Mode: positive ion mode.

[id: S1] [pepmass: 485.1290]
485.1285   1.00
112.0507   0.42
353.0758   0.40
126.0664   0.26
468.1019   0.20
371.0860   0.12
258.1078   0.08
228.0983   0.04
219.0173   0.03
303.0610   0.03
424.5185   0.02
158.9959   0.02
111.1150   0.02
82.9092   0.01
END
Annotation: Ion formula C21H25O13+; adduct and structure open. This scan alone may not settle the call. Retention 111 s.

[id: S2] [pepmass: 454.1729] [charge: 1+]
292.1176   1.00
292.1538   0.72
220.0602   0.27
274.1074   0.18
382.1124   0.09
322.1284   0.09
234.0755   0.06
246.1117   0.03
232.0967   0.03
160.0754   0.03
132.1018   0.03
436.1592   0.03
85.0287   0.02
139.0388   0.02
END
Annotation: Ion C21H28NO10+, likely [M+H]+ of C21H27NO10; structure open. Confidence 0.83. Retention 115 s.
Peak assignments: 220.0602: C11H10NO4+; 234.0755: C12H12NO4+; 274.1074: C15H16NO4+; 292.1176: C15H18NO5+; 292.1538: C16H22NO4+; 322.1284: C16H20NO6+; 382.1124: C17H20NO9+ loss of C4H8O

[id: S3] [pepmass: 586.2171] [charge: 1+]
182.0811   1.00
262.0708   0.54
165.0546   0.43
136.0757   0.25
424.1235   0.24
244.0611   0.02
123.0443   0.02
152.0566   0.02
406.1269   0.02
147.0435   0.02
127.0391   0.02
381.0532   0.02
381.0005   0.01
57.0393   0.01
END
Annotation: Best ion formula, uncertain: C26H36NO14+. Confidence 0.87. Retention 116 s.
Peak assignments: 136.0757: C8H10NO+; 165.0546: C9H9O3+; 182.0811: C9H12NO3+; 262.0708: C13H12NO5+; 424.1235: C19H22NO10+

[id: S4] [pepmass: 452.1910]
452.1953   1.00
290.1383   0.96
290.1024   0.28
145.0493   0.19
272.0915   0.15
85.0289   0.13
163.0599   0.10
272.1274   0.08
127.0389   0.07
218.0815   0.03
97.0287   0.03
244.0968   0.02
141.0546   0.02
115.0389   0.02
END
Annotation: Precursor loses C6H10O5 to 290.1383. Candidate ion formulas, none certain: C22H30NO9+ (score 0.79, explains 98%). Under C22H30NO9+: assigned ions: 290.1383 C16H20NO4+, 290.1024 C15H16NO5+, 272.1274 C16H18NO3+, 272.0915 C15H14NO4+, 163.0599 C6H11O5+, 145.0493 C6H9O4+, 127.0389 C6H7O3+, 85.0289 C4H5O2+. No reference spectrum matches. Retention 116 s.

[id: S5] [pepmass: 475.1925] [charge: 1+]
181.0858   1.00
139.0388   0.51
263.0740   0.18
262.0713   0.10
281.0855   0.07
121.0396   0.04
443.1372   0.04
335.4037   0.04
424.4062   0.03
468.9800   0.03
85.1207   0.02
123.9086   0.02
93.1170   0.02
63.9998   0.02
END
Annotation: Best ion formula, uncertain: C20H31N2O11+. This ion alone may not settle the call. Confidence 0.51. Retention 117 s.
Peak assignments: 121.0396: C6H5N2O+; 139.0388: C7H7O3+; 181.0858: C10H13O3+; 281.0855: C10H17O9+

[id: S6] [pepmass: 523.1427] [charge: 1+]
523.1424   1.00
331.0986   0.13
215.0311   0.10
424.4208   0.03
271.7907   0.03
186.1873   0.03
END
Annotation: [M+Na]+ of C22H28O13; a weak lead is COc1cc2ccc(=O)oc2cc1OC1OC(COC2OC(C)C(O)C(O)C2O)C(O)C(O)C1O or something close to it. Class: Coumarins and derivatives. Confidence 0.52. Retention 125 s.
Candidates for C22H28O13 [M+Na]+, with the chance of each: COc1cc2ccc(=O)oc2cc1OC1OC(COC2OC(C)C(O)C(O)C2O)C(O)C(O)C1O: 52%; COc1cc(OC2OC(COC3OC(C)C(O)C(O)C3O)C(O)C(O)C2O)c2oc(=O)ccc2c1: 7%; COc1cc2ccc(=O)oc2cc1OC1OC(CO)C(O)C(O)C1OC1OC(C)C(O)C(O)C1O: 5%; something else: 36%
Peak assignments: 215.0311: C10H8NaO4+; 331.0986: C12H20NaO9+; 523.1424: C22H28NaO13+ (precursor)

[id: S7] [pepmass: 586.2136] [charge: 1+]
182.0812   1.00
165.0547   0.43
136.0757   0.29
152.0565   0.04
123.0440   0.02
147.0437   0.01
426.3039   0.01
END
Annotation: Best ion formula, uncertain: C26H36NO14+. Class: Carboxylic acids and derivatives. Confidence 0.87. Retention 137 s.
Peak assignments: 136.0757: C8H10NO+; 165.0547: C9H9O3+; 182.0812: C9H12NO3+

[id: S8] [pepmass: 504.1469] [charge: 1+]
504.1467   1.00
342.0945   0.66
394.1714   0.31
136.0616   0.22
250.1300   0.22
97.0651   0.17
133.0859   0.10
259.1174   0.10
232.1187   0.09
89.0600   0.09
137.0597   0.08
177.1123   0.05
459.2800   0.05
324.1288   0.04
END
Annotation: Precursor loses C6H10O5 to 342.0945. Fragments with one fitting formula: 133.0859 C6H13O3+, 97.0651 C6H9O+, 89.0600 C4H9O2+. No formula scored well. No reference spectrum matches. Retention 240 s.

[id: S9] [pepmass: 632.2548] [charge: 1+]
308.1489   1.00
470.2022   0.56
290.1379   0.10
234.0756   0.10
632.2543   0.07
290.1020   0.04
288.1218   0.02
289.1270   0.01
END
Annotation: Best ion formula, uncertain: C28H42NO15+. Confidence 0.86. Retention 250 s.
Peak assignments: 234.0756: C12H12NO4+; 290.1379: C16H20NO4+; 308.1489: C16H22NO5+; 470.2022: C22H32NO10+; 632.2543: C28H42NO15+ (precursor)

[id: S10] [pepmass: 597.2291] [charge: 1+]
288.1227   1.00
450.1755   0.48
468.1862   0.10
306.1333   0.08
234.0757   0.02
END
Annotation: Precursor loses C5H7NO3 to 468.1862. Candidate ion formulas, none certain: C27H37N2O13+ (score 0.41, explains 100%). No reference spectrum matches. Retention 269 s.

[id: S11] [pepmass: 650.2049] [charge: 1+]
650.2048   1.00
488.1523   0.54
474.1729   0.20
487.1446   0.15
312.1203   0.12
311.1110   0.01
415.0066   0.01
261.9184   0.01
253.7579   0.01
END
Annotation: Precursor loses C6H10O5 to 488.1523, C6H8O6 to 474.1729. Candidate ion formulas, none certain: C28H37NNaO15+ (score 0.44, explains 89%). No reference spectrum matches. Retention 276 s.

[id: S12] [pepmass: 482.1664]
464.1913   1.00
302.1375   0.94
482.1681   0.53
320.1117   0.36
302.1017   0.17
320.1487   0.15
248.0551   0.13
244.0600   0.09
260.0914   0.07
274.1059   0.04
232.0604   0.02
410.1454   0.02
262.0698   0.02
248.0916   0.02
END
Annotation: Ion C22H28NO11+, likely [M+H]+ of C22H27NO11; structure open. This scan alone may not settle the call. Confidence 0.81. Retention 279 s.
Peak assignments: 244.0600: C13H10NO4+; 248.0551: C12H10NO5+; 260.0914: C14H14NO4+; 302.1017: C16H16NO5+; 302.1375: C17H20NO4+; 320.1117: C16H18NO6+; 320.1487: C17H22NO5+; 482.1681: C22H28NO11+ (precursor)

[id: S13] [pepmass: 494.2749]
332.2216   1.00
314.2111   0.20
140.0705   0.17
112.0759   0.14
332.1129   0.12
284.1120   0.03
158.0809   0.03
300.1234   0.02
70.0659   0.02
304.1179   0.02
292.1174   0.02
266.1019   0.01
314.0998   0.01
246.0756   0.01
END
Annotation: Best ion formula, uncertain: C26H40NO8+. Confidence 0.71. Retention 280 s.
Peak assignments: 112.0759: C6H10NO+; 140.0705: C7H10NO2+; 314.2111: C20H28NO2+; 332.2216: C20H30NO3+

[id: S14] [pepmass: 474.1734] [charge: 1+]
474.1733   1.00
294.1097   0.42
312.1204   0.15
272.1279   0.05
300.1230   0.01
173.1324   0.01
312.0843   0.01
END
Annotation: Best ion formula, uncertain: C22H29NNaO9+. Confidence 0.87. Retention 296 s.
Peak assignments: 272.1279: C16H18NO3+; 294.1097: C16H17NNaO3+; 312.1204: C16H19NNaO4+; 474.1733: C22H29NNaO9+ (precursor)

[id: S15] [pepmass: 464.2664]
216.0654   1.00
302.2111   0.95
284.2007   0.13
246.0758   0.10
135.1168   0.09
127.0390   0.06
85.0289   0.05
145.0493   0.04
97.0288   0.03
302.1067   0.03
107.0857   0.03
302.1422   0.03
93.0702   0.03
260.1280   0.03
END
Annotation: Ion C25H38NO7+, likely [M+H]+ of C25H37NO7; structure open. Confidence 0.79. Retention 310 s.
Peak assignments: 85.0289: C4H5O2+; 127.0390: C6H7O3+; 135.1168: C10H15+; 216.0654: C12H10NO3+; 246.0758: C13H12NO4+; 284.2007: C19H26NO+; 302.2111: C19H28NO2+

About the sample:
Organism: Ptelea trifoliata
Mass spectrometer: Orbitrap Fusion
Material: flower
Setting: botanical garden, adult live plants
Title: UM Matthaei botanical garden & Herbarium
Keywords: Plant peptides
